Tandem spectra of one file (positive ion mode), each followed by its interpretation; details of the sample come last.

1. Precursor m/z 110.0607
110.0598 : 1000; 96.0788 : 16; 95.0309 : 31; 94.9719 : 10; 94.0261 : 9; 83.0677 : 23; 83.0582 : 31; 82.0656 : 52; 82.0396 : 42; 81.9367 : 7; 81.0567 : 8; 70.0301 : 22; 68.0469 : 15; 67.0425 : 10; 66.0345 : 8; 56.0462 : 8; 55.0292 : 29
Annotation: The ion is C6H8NO+. This scan alone may not settle the call. It comes off at 0.4 min.

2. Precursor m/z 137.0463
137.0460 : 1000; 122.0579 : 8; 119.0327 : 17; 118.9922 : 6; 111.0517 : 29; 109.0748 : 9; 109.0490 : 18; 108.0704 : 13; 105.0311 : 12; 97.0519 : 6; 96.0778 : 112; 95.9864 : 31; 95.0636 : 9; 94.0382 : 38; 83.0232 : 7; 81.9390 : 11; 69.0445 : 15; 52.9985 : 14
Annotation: The ion is C5H5N4O+. This scan alone may not settle the call. It comes off at 0.4 min.

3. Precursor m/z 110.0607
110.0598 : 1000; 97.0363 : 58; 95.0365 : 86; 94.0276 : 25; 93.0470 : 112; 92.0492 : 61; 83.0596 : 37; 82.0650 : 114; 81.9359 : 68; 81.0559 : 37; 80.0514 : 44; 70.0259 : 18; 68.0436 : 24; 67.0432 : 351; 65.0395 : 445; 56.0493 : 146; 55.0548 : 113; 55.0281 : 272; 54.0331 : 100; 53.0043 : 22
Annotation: The ion is C6H8NO+. This scan alone may not settle the call. (p = 0.98). It comes off at 0.5 min.
Peaks: 54.0331 = C3H4N+ (C3H4O lost); 55.0548 = C4H7+ (C2HNO lost); 56.0493 = C3H6N+ (C3H2O lost); 65.0395 = C5H5+ (CH3NO lost); 82.0650 = C5H8N+ (CO lost); 92.0492 = C6H6N+ (H2O lost); 94.0276 = C5H4NO+ (CH4 lost); 110.0598 = precursor

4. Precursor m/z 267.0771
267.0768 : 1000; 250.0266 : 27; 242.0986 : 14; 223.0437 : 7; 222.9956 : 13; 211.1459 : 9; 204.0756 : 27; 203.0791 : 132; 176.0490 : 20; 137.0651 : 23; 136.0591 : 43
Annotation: Tentative composition C10H16N2NaO3S+. This scan alone may not settle the call. (p = 0.69). It comes off at 0.4 min.
Peaks: 176.0490 = C8H11NNaS+ (C2H5NO3 lost); 203.0791 = C9H12N2NaO2+ (CH4OS lost); 267.0768 = precursor
Candidates for C10H16N2O3S [M+Na]+, with the chance of each: Cyclo(L-Pro-OMet), C[S+]([O-])CCC1NC(=O)C2CCCN2C1=O, p=0.26; something else, p=0.74

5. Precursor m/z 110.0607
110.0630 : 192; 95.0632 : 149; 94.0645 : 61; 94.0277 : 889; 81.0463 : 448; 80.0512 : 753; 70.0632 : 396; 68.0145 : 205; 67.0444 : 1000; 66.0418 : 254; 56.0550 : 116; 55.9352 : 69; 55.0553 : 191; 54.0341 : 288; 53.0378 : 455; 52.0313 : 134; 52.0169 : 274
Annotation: The ion is C6H8NO+. This scan alone may not settle the call. It comes off at 0.5 min.

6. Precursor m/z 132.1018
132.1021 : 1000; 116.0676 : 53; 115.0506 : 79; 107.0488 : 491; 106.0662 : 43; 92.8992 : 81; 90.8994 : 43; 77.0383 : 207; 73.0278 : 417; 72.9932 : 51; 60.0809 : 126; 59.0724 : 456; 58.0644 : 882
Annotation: C6H14NO2+; most likely C6H13NO2 as [M+H]+. No structure assigned. (p = 0.89). It comes off at 0.3 min.
Peaks: 58.0644 = C3H8N+ (C3H6O2 lost); 60.0809 = C3H10N+ (C3H4O2 lost); 73.0278 = C3H5O2+ (C3H9N lost); 132.1021 = precursor
Candidates for C6H13NO2 [M+H]+, with the chance of each: Beta-alanine betaine, C[N+](C)(C)CCC(=O)[O-], p=0.55; something else, p=0.45

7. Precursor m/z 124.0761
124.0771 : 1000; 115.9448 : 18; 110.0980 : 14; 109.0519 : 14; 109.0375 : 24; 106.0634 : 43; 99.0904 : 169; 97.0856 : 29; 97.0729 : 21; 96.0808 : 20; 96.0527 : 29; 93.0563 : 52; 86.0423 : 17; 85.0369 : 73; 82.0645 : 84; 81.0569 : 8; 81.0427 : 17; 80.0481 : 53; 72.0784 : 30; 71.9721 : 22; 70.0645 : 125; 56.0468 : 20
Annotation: Mass differences fit CO to 96.0808, C2H2O to 82.0645. Fragments with one fitting formula: 96.0808 C6H10N+, 70.0645 C4H8N+. Possible markers: 70.0645 (proline immonium). It comes off at 0.5 min.

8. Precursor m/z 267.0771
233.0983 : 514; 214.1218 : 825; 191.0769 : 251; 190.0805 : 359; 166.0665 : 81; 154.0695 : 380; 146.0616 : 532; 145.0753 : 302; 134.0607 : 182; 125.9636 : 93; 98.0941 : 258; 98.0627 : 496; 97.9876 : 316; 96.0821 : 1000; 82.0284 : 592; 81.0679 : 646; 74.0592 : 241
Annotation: Tentative composition C10H16N2NaO3S+. This scan alone may not settle the call. (p = 0.69). It comes off at 0.5 min.
Peaks: 74.0592 = C3H8NO+ (C7H8NNaO2S lost); 82.0284 = C4H4NO+ (C6H12NNaO2S lost); 96.0821 = C6H10N+ (C4H6NNaO3S lost); 97.9876 = C3NO3+ (C7H16NNaS lost); 125.9636 = C4NO2S+ (C6H16NNaO lost); 134.0607 = C8H8NO+ (C2H8NNaO2S lost); 145.0753 = C9H9N2+ (CH7NaO3S lost); 146.0616 = C6H12NOS+ (C4H4NNaO2 lost); 154.0695 = C8H12NS+ (C2H4NNaO3 lost); 191.0769 = C8H12N2NaO2+ (C2H4OS lost)
Candidates for C10H16N2O3S [M+Na]+, with the chance of each: Cyclo(L-Pro-OMet), C[S+]([O-])CCC1NC(=O)C2CCCN2C1=O, p=0.26; something else, p=0.74

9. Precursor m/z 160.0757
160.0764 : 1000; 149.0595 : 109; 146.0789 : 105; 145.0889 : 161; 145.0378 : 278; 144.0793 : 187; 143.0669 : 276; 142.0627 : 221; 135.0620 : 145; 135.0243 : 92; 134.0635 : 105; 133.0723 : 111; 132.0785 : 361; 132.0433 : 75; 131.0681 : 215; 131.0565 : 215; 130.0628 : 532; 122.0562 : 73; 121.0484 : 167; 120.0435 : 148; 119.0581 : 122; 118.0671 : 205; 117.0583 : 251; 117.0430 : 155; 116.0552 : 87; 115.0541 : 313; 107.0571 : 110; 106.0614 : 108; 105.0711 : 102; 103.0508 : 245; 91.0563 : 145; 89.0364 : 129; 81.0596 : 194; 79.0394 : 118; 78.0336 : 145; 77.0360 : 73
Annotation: Tentative composition C10H10NO+. Much of the strong signal is not assigned to this ion. It comes off at 0.5 min.

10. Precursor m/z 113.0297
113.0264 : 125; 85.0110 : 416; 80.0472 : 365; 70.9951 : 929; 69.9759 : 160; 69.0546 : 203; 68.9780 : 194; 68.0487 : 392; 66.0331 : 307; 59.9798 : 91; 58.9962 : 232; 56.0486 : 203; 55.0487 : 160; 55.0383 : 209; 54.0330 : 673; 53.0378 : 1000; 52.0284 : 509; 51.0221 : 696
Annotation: Fragments with one fitting formula: 54.0330 C3H4N+. It comes off at 0.5 min.

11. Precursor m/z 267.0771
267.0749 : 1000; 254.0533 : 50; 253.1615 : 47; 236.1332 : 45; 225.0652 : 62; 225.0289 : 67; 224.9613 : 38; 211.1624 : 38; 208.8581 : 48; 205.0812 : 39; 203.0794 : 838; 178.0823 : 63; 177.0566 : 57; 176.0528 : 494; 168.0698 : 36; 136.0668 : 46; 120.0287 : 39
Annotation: Tentative composition C10H16N2NaO3S+. This scan alone may not settle the call. (p = 0.69). It comes off at 0.5 min.
Peaks: 168.0698 = C5H14NO3S+ (C5H2NNa lost); 176.0528 = C10H10NS+ (H6NNaO3 lost); 178.0823 = C8H13NNaO2+ (C2H3NOS lost); 203.0794 = C9H12N2NaO2+ (CH4OS lost); 225.0289 = C7H10N2NaO3S+ (C3H6 lost); 225.0652 = C8H14N2NaO2S+ (C2H2O lost); 267.0749 = precursor
Candidates for C10H16N2O3S [M+Na]+, with the chance of each: Cyclo(L-Pro-OMet), C[S+]([O-])CCC1NC(=O)C2CCCN2C1=O, p=0.26; something else, p=0.74

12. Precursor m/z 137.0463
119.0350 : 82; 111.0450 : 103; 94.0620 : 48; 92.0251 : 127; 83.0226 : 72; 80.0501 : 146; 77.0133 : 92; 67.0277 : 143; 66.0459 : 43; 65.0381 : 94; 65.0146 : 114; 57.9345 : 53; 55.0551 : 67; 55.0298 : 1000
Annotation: [M+H]+ of C5H4N4O; best candidate, uncertain: Hypoxanthine, Oc1ncnc2nc[nH]c12. Likely class: Imidazopyrimidines. (p = 0.70). It comes off at 0.5 min.
Peaks: 55.0298 = C2H3N2+ (C3H2N2O lost); 65.0146 = C3HN2+ (C2H4N2O lost); 67.0277 = C3H3N2+ (C2H2N2O lost); 77.0133 = C4HN2+ (CH4N2O lost); 83.0226 = C3H3N2O+ (C2H2N2 lost); 92.0251 = C4H2N3+ (CH3NO lost); 119.0350 = C5H3N4+ (H2O lost)
Candidates for C5H4N4O [M+H]+, with the chance of each: Hypoxanthine, Oc1ncnc2nc[nH]c12, p=0.70; Allopurinol, Oc1ncnc2n[nH]cc12, p=0.07; something else, p=0.23

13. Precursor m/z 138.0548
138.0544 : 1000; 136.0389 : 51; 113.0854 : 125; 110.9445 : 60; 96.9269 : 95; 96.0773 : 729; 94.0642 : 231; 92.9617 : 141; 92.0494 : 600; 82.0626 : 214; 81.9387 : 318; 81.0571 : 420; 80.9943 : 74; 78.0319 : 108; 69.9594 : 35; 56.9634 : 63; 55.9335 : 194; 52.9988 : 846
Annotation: The ion is C7H8NO2+. This scan alone may not settle the call. Much of the strong signal is not assigned to this ion. It comes off at 0.3 min.

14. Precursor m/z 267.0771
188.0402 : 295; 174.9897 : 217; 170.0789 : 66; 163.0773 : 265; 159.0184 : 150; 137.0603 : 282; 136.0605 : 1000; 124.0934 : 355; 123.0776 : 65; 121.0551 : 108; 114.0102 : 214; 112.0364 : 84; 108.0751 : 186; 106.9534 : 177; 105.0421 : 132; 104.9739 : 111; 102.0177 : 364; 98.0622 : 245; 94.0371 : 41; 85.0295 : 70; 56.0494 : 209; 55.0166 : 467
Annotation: Tentative composition C10H16N2NaO3S+. This scan alone may not settle the call. (p = 0.69). It comes off at 0.4 min.
Peaks: 56.0494 = C3H6N+; 85.0295 = C4H5O2+ (C6H11N2NaOS lost); 102.0177 = C3H4NO3+ (C7H12NNaS lost); 105.0421 = C4H6N2Na+ (C6H10O3S lost); 112.0364 = C3H7NNaO2+ (C7H9NOS lost); 137.0603 = C8H9O2+ (C2H7N2NaOS lost); 159.0184 = C3H8N2NaO2S+ (C7H8O lost); 163.0773 = C7H15O2S+ (C3HN2NaO lost)
Candidates for C10H16N2O3S [M+Na]+, with the chance of each: Cyclo(L-Pro-OMet), C[S+]([O-])CCC1NC(=O)C2CCCN2C1=O, p=0.26; something else, p=0.74

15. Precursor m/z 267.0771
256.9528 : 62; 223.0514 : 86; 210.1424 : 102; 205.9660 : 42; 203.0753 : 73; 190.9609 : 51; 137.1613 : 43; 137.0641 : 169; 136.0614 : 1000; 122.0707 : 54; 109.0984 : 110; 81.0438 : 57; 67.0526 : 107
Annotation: Tentative composition C10H16N2NaO3S+. This scan alone may not settle the call. (p = 0.69). It comes off at 0.4 min.
Peaks: 81.0438 = C4H5N2+ (C6H11NaO3S lost)
Candidates for C10H16N2O3S [M+Na]+, with the chance of each: Cyclo(L-Pro-OMet), C[S+]([O-])CCC1NC(=O)C2CCCN2C1=O, p=0.26; something else, p=0.74

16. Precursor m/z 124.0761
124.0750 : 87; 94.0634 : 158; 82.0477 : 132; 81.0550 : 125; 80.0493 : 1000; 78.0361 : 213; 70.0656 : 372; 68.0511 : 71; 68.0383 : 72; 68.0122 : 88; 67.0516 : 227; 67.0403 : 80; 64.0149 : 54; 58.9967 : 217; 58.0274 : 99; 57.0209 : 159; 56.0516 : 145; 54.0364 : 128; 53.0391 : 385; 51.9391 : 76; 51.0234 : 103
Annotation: C7H10NO+; most likely C7H9NO as [M+H]+. No structure assigned. (p = 0.86). It comes off at 0.5 min.
Peaks: 51.0234 = C4H3+ (C3H7NO lost); 53.0391 = C4H5+ (C3H5NO lost); 58.0274 = C2H4NO+ (C5H6 lost); 68.0122 = C3H2NO+ (C4H8 lost); 70.0656 = C4H8N+ (C3H2O lost); 80.0493 = C5H6N+ (C2H4O lost); 94.0634 = C6H8N+ (CH2O lost); 124.0750 = precursor

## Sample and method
Organism: Antarctic bacteria
Instrument: Agilent QTOF
Medium: YES
Treatment: sodium nitroprusside (SNP)
Study: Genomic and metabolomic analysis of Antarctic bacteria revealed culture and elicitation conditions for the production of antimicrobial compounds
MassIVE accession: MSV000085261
